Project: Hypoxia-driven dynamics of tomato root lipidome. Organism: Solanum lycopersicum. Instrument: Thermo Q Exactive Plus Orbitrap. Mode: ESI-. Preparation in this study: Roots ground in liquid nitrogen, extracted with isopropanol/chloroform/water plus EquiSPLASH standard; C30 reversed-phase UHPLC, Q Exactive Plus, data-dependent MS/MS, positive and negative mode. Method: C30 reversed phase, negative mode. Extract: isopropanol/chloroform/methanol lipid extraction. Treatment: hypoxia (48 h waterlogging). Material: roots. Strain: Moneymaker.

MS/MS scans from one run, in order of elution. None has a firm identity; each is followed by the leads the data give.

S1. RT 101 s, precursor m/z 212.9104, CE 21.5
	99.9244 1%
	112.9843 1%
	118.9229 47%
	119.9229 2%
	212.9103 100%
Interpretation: Likely inorganic or metal-containing ion.

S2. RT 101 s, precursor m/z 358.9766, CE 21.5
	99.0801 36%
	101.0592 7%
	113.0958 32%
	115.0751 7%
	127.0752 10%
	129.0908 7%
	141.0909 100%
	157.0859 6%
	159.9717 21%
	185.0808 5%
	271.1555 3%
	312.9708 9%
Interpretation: Ion formula probably C14H10Cl3N2O3-. The spectrum may be mixed.

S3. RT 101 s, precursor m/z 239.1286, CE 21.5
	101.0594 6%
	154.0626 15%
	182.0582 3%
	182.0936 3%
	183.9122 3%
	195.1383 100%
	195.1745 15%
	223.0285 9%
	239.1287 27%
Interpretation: Likely formula C13H20O4 ([M-H]-, ion C13H19O4-). A better scan would help confirm this.
Annotated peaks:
m/z 239.1287 C13H19O4- precursor
m/z 195.1383 C12H19O2- (loss of CO2)
m/z 154.0626 C8H10O3-•

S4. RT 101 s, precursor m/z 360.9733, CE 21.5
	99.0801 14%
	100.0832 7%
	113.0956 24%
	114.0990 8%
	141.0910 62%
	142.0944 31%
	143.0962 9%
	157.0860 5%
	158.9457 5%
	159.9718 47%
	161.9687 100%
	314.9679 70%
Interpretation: The ion is C14H10Cl3N2O3-. The selected precursor is its M+2 isotope peak.

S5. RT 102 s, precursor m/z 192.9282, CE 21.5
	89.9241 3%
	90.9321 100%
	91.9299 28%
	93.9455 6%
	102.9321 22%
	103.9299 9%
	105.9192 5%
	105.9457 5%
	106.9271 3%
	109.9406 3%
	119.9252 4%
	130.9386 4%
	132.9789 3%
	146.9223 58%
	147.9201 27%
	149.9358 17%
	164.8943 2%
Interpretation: Likely inorganic or metal-containing ion.

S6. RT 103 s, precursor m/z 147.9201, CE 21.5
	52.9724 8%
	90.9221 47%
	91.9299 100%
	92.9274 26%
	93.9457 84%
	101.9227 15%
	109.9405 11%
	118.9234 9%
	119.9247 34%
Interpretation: Likely inorganic or metal-containing ion.

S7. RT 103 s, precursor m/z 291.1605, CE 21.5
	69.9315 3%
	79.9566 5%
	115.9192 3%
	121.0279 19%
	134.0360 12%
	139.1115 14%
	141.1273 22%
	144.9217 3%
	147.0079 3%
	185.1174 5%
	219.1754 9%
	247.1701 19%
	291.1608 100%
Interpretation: Ion formula probably C17H23O4-. A better scan would help confirm this. The spectrum may be mixed.

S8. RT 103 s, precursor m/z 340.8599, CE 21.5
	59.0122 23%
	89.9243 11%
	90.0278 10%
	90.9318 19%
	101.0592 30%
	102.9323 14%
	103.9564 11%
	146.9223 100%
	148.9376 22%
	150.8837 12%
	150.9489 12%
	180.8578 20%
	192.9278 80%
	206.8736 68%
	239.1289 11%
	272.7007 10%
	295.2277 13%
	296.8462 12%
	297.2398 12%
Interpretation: Likely inorganic or metal-containing ion.

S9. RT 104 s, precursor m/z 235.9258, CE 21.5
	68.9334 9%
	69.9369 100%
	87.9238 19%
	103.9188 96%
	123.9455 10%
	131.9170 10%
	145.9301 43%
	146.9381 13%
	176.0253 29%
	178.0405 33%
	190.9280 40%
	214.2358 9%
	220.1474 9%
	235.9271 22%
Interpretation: Likely inorganic or metal-containing ion.

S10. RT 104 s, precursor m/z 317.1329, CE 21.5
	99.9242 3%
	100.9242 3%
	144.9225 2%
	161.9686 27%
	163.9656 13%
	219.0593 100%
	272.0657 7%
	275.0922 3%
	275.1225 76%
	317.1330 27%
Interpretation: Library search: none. Candidate ion formulas, none certain: C17H21N2O2S- 0.36. Losses from the precursor: C2H2O to 275.1225.

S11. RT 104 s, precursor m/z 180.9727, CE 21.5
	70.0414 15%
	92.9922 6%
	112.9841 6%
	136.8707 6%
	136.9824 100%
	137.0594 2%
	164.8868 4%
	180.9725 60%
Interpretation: Likely inorganic or metal-containing ion.

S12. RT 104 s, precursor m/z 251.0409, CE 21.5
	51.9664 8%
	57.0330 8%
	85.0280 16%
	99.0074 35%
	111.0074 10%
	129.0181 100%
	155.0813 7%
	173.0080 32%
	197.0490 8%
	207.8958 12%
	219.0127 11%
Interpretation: The ion is C8H11O9-.

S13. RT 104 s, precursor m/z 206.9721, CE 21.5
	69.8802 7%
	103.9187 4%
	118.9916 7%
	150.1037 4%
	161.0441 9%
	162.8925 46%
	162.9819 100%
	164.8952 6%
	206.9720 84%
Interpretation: Likely inorganic or metal-containing ion. The spectrum may be mixed.

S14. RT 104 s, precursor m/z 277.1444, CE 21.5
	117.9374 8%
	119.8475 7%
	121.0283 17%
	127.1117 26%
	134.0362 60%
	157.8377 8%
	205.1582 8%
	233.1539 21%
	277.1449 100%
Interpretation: Ion formula probably C16H21O4-. A better scan would help confirm this.

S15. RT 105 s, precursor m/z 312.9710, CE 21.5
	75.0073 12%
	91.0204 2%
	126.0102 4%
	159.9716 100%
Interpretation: Tentatively Triclocarban, O=C(Nc1ccc(Cl)cc1)Nc1ccc(Cl)c(Cl)c1 (C13H9Cl3N2O, [M-H]-). Another ion of the same compound would help confirm this. The spectrum may be mixed.

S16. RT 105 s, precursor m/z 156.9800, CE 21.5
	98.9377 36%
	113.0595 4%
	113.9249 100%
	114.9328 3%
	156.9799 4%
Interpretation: Likely inorganic or metal-containing ion.

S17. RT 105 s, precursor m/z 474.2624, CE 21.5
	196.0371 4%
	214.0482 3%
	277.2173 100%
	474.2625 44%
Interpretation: Likely the lipid LPE 18:3 (C23H42NO7P, [M-H]-).
Annotated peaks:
m/z 474.2625 C23H41NO7P- precursor
m/z 277.2173 C18H29O2-

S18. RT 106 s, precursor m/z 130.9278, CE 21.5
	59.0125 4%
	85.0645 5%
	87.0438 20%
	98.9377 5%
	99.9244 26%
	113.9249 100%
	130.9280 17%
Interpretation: Likely inorganic or metal-containing ion.

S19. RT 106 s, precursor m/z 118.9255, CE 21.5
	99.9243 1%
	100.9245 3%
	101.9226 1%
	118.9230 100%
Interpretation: Likely inorganic or metal-containing ion.

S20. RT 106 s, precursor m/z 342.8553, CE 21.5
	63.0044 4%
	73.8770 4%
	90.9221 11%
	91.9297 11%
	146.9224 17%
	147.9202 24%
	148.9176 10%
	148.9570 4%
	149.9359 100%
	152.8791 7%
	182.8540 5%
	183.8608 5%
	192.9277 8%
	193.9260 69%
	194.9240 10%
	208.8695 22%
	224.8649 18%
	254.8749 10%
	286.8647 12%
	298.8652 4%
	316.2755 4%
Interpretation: Likely inorganic or metal-containing ion.

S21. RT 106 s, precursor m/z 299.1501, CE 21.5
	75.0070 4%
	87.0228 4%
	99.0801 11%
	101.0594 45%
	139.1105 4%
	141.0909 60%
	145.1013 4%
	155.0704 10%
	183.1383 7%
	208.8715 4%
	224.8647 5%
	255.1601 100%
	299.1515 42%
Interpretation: Ion formula probably C15H23O6-.

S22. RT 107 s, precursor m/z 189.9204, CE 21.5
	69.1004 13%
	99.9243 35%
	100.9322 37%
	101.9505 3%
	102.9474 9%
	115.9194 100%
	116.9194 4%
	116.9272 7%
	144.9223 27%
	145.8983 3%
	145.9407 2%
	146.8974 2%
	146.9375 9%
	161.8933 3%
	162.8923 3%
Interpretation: Likely inorganic or metal-containing ion.
